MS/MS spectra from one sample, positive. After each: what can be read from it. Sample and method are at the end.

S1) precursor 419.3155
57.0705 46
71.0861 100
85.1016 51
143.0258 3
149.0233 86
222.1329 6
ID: Likely formula C26H42O4 ([M+H]+, ion C26H43O4+). Likely class: Benzene and substituted derivatives. Estimated probability 0.98. Elutes at 0.2 min.
Assigned peaks: 57.0705 C4H9+; 71.0861 C5H11+; 85.1016 C6H13+; 149.0233 C8H5O3+
Candidates for C26H42O4 [M+H]+, with the chance of each: Diisononyl phthalate, CC(C)CCCCCCOC(=O)c1ccccc1C(=O)OCCCCCCC(C)C: 0.30; Bis(3,5,5-trimethylhexyl) phthalate, CC(CCOC(=O)c1ccccc1C(=O)OCCC(C)CC(C)(C)C)CC(C)(C)C: 0.05; bis(2,4-dimethylheptyl) benzene-1,2-dicarboxylate, CCCC(C)CC(C)COC(=O)c1ccccc1C(=O)OCC(C)CC(C)CCC: 0.03; other: 0.62

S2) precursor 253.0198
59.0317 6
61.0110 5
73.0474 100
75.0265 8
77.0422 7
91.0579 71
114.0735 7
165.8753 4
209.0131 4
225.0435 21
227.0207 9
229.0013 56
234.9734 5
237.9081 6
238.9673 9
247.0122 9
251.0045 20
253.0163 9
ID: Reads as iron adduct ion (FeC7H17O4S+). Estimated probability 0.92. Elutes at 0.2 min.

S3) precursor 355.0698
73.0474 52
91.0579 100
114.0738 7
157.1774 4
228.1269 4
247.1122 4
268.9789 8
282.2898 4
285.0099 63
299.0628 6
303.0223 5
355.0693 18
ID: Reads as siloxane background ion. Estimated probability 0.95. Elutes at 0.3 min.

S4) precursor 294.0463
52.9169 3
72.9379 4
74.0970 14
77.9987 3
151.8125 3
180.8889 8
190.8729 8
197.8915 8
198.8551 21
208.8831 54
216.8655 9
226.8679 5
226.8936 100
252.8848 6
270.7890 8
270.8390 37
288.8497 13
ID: Reads as inorganic or metal-containing ion. Estimated probability 0.80. Elutes at 0.3 min.

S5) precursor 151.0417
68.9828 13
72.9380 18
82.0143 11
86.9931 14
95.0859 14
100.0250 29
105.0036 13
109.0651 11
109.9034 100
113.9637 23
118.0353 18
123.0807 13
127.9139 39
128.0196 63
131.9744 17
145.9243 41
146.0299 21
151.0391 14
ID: No annotation. Elutes at 0.3 min.

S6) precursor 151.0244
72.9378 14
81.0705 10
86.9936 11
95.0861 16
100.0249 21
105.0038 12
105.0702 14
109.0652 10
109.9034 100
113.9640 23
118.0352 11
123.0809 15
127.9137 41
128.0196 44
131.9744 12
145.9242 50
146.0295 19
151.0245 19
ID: Unknown. Elutes at 0.3 min.

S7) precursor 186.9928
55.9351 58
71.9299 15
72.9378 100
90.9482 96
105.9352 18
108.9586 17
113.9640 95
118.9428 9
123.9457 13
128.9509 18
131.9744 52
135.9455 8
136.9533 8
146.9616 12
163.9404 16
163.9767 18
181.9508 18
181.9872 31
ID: Reads as inorganic or metal-containing ion. Estimated probability 0.80. Elutes at 0.3 min.

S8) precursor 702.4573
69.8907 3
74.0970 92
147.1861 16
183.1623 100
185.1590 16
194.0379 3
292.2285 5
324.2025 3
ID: Ranked ion formulas (unconfirmed): C40H64NO9+ 0.61. The first would be C40H63NO9 as [M+H]+. Assuming C40H64NO9+: assigned ions: 292.2285 C18H30NO2+, 74.0970 C4H12N+. Elutes at 0.3 min.

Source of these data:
Source given for the study: environmental samples
Acquired on: Q Exactive HF
Preparation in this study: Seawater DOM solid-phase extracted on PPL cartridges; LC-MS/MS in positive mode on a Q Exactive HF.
Setting: ocean cast 12
Extract: PPL solid-phase extraction
Method: LC-MS/MS positive mode, Q Exactive HF
Material: seawater dissolved organic matter
Study: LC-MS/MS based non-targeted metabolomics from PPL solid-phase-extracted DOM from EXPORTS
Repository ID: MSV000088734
